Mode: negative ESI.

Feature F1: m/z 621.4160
621.4168 100 C39H57O6- (precursor)
179.0348 1
178.0276 1
162.0279 2
161.0245 38 C9H5O3-
145.0300 1
139.0400 1
137.0247 2 C7H5O3-
135.0454 5 C8H7O2-
134.0379 3
133.0296 15 C8H5O2-
132.0220 1
121.0296 1
117.0347 1
Call: Tentatively CC(C)(O)C1CCC2(CO)CCC3(C)C(CCC4C5(C)CCC(OC(=O)C=Cc6ccc(O)c(O)c6)C(C)(C)C5CCC43C)C12 or a related isomer (C39H58O6, [M-H]-). Confidence 0.52. Energy setting: 27.5.

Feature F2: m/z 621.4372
575.3759 14
343.2128 100 C18H31O6-
325.2024 9 C18H29O5-
295.2281 59 C18H31O3-
225.1499 7 C13H21O3-
161.0246 52 C9H5O3-
155.0717 22 C8H11O3-
135.0459 8 C8H7O2-
134.0380 8
133.0297 23 C8H5O2-
129.0559 54 C6H9O3-
119.0867 11 C9H11-
111.0451 7 C6H7O2-
83.0503 9 C5H7O-
Call: Ion formula probably C36H61O8-. Confidence 0.87. Energy setting: 27.5.
Possible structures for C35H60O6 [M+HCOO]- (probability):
  Daucosterol, CCC(CCC(C)C1CCC2C3CC=C4CC(OC5OC(CO)C(O)C(O)C5O)CCC4(C)C3CCC12C)C(C)C 10%
  something else 90%

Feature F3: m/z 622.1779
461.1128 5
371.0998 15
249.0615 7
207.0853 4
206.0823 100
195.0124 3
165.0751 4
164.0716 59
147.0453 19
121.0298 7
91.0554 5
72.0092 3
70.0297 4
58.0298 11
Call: Low-mass fragments fit 91.0554 C7H7-, 58.0298 C2H4NO-. Tentative formulas, best first: C29H36NO10S2- (95% of fragment height). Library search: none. Energy setting: 27.5.

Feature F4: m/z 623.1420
623.1410 56 C31H27O14- (precursor)
543.1876 14
323.0775 31 C15H15O8-
299.0562 100 C16H11O6-
298.0484 23 C16H10O6-•
269.0460 24 C15H9O5-
253.1082 16 C13H17O5-
241.0504 14 C14H9O4-
179.0350 14 C9H7O4-
161.0246 58 C9H5O3-
135.0454 27 C8H7O2-
133.0296 19 C8H5O2-
71.0138 10 C3H3O2-
59.0138 20 C2H3O2-
Call: Ion formula probably C31H27O14-. Confidence 0.84. Energy setting: 27.5.

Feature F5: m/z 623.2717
623.2701 100 C31H43O13- (precursor)
491.2292 21 C26H35O9-
329.1761 12 C20H25O4-
315.1598 15 C19H23O4-
314.1530 14 C19H22O4-•
299.1281 6
235.0970 8 C13H15O4-
191.1079 11 C12H15O2-
190.0272 7 C10H6O4-•
176.0844 15 C11H12O2-•
116.9286 8
101.0245 7 C4H5O3-
71.0139 13 C3H3O2-
59.0138 17 C2H3O2-
Call: Ion formula probably C31H43O13-. Confidence 0.84. Energy setting: 27.5.

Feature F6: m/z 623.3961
623.3967 100 C38H55O7- (precursor)
551.3374 1
179.0357 2 C9H7O4-
162.0283 2
161.0246 36 C9H5O3-
139.0403 1
137.0247 3 C7H5O3-
135.0454 4 C8H7O2-
134.0381 4
133.0297 14 C8H5O2-
121.0298 1
109.0296 1
96.9605 1
61.9883 2
Call: C38H55O7-; most likely C38H56O7 as [M-H]-. No structure assigned. Confidence 0.81. Energy setting: 27.5.

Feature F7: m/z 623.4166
623.4164 100 C35H59O9- (precursor)
461.3618 2
443.3525 6 C29H47O3-
425.3424 1 C29H45O2-
345.3159 1 C24H41O-
119.0353 3 C4H7O4-
113.0245 3 C5H5O3-
101.0245 6 C4H5O3-
89.0245 8 C3H5O3-
85.0294 2 C4H5O2-
83.0137 1 C4H3O2-
72.9930 1 C2HO3-
71.0139 10 C3H3O2-
59.0138 19 C2H3O2-
Call: C35H59O9-; most likely C35H60O9 as [M-H]-. No structure assigned. Confidence 0.89. Energy setting: 27.5.

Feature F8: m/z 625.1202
625.1192 61 C30H25O15- (precursor)
610.0958 7
329.0252 4
328.0225 65
314.0050 8
312.9992 100
298.9783 5
297.9756 57
285.0042 14
269.9807 29
151.0038 5
125.0245 4 C6H5O3-
61.9882 6
59.0137 5 C2H3O2-
Call: Ion formula probably C30H25O15-. Confidence 0.66. Energy setting: 27.5.

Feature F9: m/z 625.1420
625.1402 55 C27H29O17- (precursor)
464.0901 9
463.0886 100 C21H19O12-
317.0301 13 C15H9O8-
316.0224 47 C15H8O8-•
315.0147 8
301.0337 16
300.0277 79 C15H8O7-•
287.0200 28
271.0249 72
255.0298 22
243.0297 14 C13H7O5-
178.9987 10
68.9862 11
Call: [M-H]- of C27H30O17; probably Quercetin-3,4'-O-di-beta-glucoside, O=c1c(OC2OC(CO)C(O)C(O)C2O)c(-c2ccc(OC3OC(CO)C(O)C(O)C3O)c(O)c2)oc2cc(O)cc(O)c12 or a near isomer. Likely class: Flavonoids. Confidence 0.86. Energy setting: 27.5.
Possible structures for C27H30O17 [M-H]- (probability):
  O=c1c(OC2OC(CO)C(O)C(O)C2O)c(-c2ccc(O)c(OC3OC(CO)C(O)C(O)C3O)c2)oc2cc(O)cc(O)c12 30%
  Quercetin-3,4'-O-di-beta-glucoside, O=c1c(OC2OC(CO)C(O)C(O)C2O)c(-c2ccc(OC3OC(CO)C(O)C(O)C3O)c(O)c2)oc2cc(O)cc(O)c12 18%
  q-Gal-glu, O=c1c(OC2OC(CO)C(O)C(O)C2O)c(-c2ccc(O)c(O)c2)oc2cc(OC3OC(CO)C(O)C(O)C3O)cc(O)c12 16%
  something else 36%

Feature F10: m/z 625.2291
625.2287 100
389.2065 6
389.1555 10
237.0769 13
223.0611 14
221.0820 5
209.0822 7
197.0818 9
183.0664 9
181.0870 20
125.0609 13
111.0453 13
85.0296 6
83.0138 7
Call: Low-mass fragments fit 125.0609 C7H9O2-, 111.0453 C6H7O2-, 85.0296 C4H5O2-, 83.0138 C4H3O2-. Formula: undetermined. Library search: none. Energy setting: 27.5.

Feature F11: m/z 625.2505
581.2606 29 C29H41O12- loss of CO2
387.1662 7 C18H27O9-
298.0490 5
243.1239 6 C12H19O5-
225.1131 8 C12H17O4-
194.0903 5
193.0870 100 C11H13O3-
183.1028 8 C10H15O3-
149.0972 5 C10H13O-
149.0245 8 C8H5O3-
139.1130 5 C9H15O-
123.0452 26 C7H7O2-
83.0140 6 C4H3O2-
59.0138 9 C2H3O2-
Call: C30H41O14-; most likely C30H42O14 as [M-H]-. No structure assigned. Confidence 0.80. Energy setting: 27.5.

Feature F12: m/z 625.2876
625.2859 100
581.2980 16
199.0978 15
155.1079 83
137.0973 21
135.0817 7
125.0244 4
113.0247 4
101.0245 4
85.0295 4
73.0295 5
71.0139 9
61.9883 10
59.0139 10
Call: Neutral losses: CO2 to 581.2980. Tentative formulas, best first: C31H45O13- (88% of fragment height); C32H41N4O9- (94% of fragment height). Under C31H45O13-: main product ions: 581.2980 C30H45O11-, 199.0978 C10H15O4-, 155.1079 C9H15O2-, 137.0973 C9H13O-, 135.0817 C9H11O-, 125.0244 C6H5O3-, 113.0247 C5H5O3-, 101.0245 C4H5O3-, 85.0295 C4H5O2-, 73.0295 C3H5O2-, 71.0139 C3H3O2-, 59.0139 C2H3O2-. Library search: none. Energy setting: 27.5.

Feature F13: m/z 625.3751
443.2802 16 C27H39O5-
376.2197 9
375.2177 100 C22H31O5-
223.1528 5
222.0908 26 C12H14O4-•
181.0870 32 C10H13O3-
166.0269 20 C8H6O4-•
152.9962 7
78.9588 6
Call: C37H53O8-; most likely C37H54O8 as [M-H]-. No structure assigned. Confidence 0.73. Energy setting: 27.5.

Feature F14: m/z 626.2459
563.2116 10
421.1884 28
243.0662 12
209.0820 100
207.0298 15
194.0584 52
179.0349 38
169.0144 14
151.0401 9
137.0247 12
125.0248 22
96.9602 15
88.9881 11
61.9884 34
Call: Low-mass fragments fit 125.0248 C6H5O3-. Formula: undetermined. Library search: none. Energy setting: 27.5.

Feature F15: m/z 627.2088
627.2087 100 C32H35O13- (precursor)
447.1732 4
299.0926 10 C17H15O5-
299.0562 39 C16H11O6-
298.0483 70 C16H10O6-•
284.0701 4
270.0526 11
269.0457 88 C15H9O5-
242.0548 4
241.0507 66 C14H9O4-
125.0247 6 C6H5O3-
71.0136 4 C3H3O2-
61.9883 6
59.0138 7 C2H3O2-
Call: Ion formula probably C32H35O13-. Confidence 0.83. Energy setting: 27.5.

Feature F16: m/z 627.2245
391.2472 2
327.1238 3
300.0959 8
299.0927 100 C17H15O5-
284.0689 24 C16H12O5-•
283.0617 10 C16H11O5-
269.0446 5
267.0663 3
211.1337 3
176.0481 3
162.0323 7
137.0248 6 C7H5O3-
134.0376 3
116.9285 2
Call: Ion formula probably C36H35O10-. Confidence 0.82. Energy setting: 27.5.

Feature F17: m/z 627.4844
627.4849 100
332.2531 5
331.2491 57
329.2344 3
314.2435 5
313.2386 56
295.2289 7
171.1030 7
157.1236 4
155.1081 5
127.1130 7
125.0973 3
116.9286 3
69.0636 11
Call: Possibly a dimer of the ion at 313.2386. Low-mass fragments fit 171.1030 C9H15O3-, 157.1236 C9H17O2-, 155.1081 C9H15O2-, 127.1130 C8H15O-, 125.0973 C8H13O-. Formula: undetermined. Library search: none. Energy setting: 27.5.

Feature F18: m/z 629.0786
629.0867 12 C28H21O17- (precursor)
327.0358 100 C13H11O10-
315.0148 9
299.9910 10
195.0665 9 C10H11O4-
175.0250 8 C6H7O6-
169.0143 32 C7H5O5-
151.0037 9
125.0246 25 C6H5O3-
123.0089 9
113.0246 20 C5H5O3-
85.0295 16 C4H5O2-
71.0138 18 C3H3O2-
59.0138 15 C2H3O2-
Call: Tentatively O=C(OC1C(Oc2c(-c3ccc(O)c(O)c3)oc3cc(O)cc(O)c3c2=O)OC(C(=O)O)C(O)C1O)c1cc(O)c(O)c(O)c1 or a related isomer (C28H22O17, [M-H]-). Confidence 0.52. Energy setting: 27.5.
Possible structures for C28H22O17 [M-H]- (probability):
  O=C(OC1C(Oc2c(-c3ccc(O)c(O)c3)oc3cc(O)cc(O)c3c2=O)OC(C(=O)O)C(O)C1O)c1cc(O)c(O)c(O)c1 41%
  something else 59%

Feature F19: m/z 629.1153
629.1146 87 C29H25O16- (precursor)
477.1057 44 C22H21O12-
407.1710 8
315.0507 41 C16H11O7-
314.0435 100 C16H10O7-•
301.0360 6 C15H9O7-
285.0406 38 C15H9O6-
269.0458 21 C15H9O5-
257.0460 7 C14H9O5-
169.0145 21 C7H5O5-
165.0194 13 C8H5O4-
125.0246 22 C6H5O3-
121.0297 6 C7H5O2-
59.0139 7 C2H3O2-
Call: Tentatively COc1cc(O)c2c(=O)c(OC3OC(COC(=O)c4cc(O)c(O)c(O)c4)C(O)C(O)C3O)c(-c3ccc(O)c(O)c3)oc2c1 or a related isomer (C29H26O16, [M-H]-). Confidence 0.51. Energy setting: 27.5.

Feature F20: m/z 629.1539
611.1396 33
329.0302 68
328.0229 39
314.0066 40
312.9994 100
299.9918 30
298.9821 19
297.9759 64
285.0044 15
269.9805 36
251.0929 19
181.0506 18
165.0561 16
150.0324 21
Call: Tentative formulas, best first: C30H30ClN2O11- (91% of fragment height); C27H38BrN2O8S- (91% of fragment height). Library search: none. Energy setting: 27.5.

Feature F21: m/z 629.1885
315.0877 70 C17H15O6-
271.0978 37 C16H15O4-
256.0735 36 C15H12O4-•
255.0668 90 C15H11O4-
169.0143 100 C7H5O5-
153.0194 53 C7H5O4-
151.0040 32
139.0039 54
125.0246 88 C6H5O3-
123.0090 51
109.0297 46 C6H5O2-
71.0138 32 C3H3O2-
69.0151 25
59.0138 25 C2H3O2-
Call: Ion formula probably C31H33O14-. Confidence 0.79. Energy setting: 27.5.

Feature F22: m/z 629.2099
540.2159 13
539.2137 100 C26H35O12- loss of C2H2O4
241.0722 12 C11H13O6-
183.0666 15 C9H11O4-
169.0144 24 C7H5O5-
168.0430 16 C8H8O4-•
153.0196 18 C7H5O4-
136.9914 9
125.0245 18 C6H5O3-
123.0089 11
96.9602 28
88.9882 60 C2HO4-
60.9931 12 CHO3-
59.0138 52 C2H3O2-
Call: Ion formula probably C28H37O16-. Confidence 0.81. Energy setting: 27.5.

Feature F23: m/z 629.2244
629.2297 16 C32H37O13- (precursor)
385.1510 7 C18H25O9-
300.9986 22
299.9913 64
244.0700 6
243.0663 100 C14H11O4-
201.0560 12 C12H9O3-
175.0772 4
165.0560 4 C9H9O3-
159.0453 10 C10H7O2-
150.0322 4
125.0248 3
96.9601 4
59.0138 4 C2H3O2-
Call: Ion formula probably C32H37O13-. Confidence 0.60. Energy setting: 27.5.

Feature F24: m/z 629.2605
629.2640 8 C33H41O12- (precursor)
302.1124 7
301.1084 100 C17H17O5-
283.0977 36 C17H15O4-
268.0741 59 C16H12O4-•
267.0664 22 C16H11O4-
266.0590 6
252.0794 7
251.0712 8 C16H11O3-
240.0793 6
239.0717 6 C15H11O3-
145.0299 5 C9H5O2-
123.0453 5 C7H7O2-
61.9884 5
Call: Ion formula probably C33H41O12-. Confidence 0.60. Energy setting: 27.5.

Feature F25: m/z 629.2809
629.2831 75 C30H45O14- (precursor)
405.1761 40 C18H29O10-
345.1565 47 C16H25O8-
285.1344 23 C14H21O6-
243.1238 100 C12H19O5-
225.1137 20 C12H17O4-
183.1030 36 C10H15O3-
181.0504 17 C9H9O4-
153.0199 15 C7H5O4-
139.1134 25 C9H15O-
125.0246 16 C6H5O3-
96.9603 17
61.9883 16
59.0138 64 C2H3O2-
Call: Ion formula probably C30H45O14-. Confidence 0.86. Energy setting: 27.5.

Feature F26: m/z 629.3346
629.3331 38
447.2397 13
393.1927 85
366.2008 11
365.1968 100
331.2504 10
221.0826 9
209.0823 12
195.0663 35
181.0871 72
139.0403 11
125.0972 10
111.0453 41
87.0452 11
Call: Low-mass fragments fit 139.0403 C7H7O3-, 125.0972 C8H13O-, 111.0453 C6H7O2-, 87.0452 C4H7O2-. Tentative formulas, best first: C35H49O10- (93% of fragment height); C36H45N4O6- (96% of fragment height). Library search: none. Energy setting: 27.5.

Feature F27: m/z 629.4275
629.4269 100 C34H61O10- (precursor)
393.1925 6
365.1969 13
331.2489 17 C18H35O5-
313.2386 10 C18H33O4-
195.0664 7 C10H11O4-
187.0977 25 C9H15O4-
173.0821 7 C8H13O4-
145.0873 8 C7H13O3-
125.0973 54 C8H13O-
111.0817 15 C7H11O-
111.0454 5 C6H7O2-
97.0659 10 C6H9O-
57.0345 4 C3H5O-
Call: Ion formula probably C34H61O10-. Confidence 0.81. Energy setting: 27.5.

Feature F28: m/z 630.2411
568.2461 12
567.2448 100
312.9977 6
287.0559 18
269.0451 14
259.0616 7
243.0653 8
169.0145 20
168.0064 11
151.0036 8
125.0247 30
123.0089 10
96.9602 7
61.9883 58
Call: Low-mass fragments fit 125.0247 C6H5O3-. Formula: undetermined. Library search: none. Energy setting: 27.5.

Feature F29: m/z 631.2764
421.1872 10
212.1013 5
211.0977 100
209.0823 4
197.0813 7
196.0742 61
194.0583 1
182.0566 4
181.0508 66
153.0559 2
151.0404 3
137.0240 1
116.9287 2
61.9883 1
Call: Formula: undetermined. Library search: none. Energy setting: 27.5.

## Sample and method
Organism listed for the study: Callistemon rigidus
MS platform: Q Exactive
Title: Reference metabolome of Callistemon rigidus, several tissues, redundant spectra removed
